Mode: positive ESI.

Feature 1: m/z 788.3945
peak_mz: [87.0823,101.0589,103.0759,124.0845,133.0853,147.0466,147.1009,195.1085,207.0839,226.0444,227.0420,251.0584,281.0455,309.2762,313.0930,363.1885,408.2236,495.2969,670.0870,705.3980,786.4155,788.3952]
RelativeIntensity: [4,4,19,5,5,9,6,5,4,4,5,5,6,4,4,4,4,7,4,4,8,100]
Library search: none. No formula scored well. Low-mass fragments fit 87.0823 C5H11O+. Retention time: 8.9 min.

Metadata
Instrument: maXis
Study design: Background analysis of catchall buccal swabs, run without human sample material, to characterise chemical background from the swab itself. Swab extracts and zero-volume injections were analysed by positive-mode LC-MS/MS.
This injection: method: C18 reversed phase, positive mode, LC-MS/MS, maXis Impact; run type: blank
Study: Swab background analysis of catchall buccal swabs
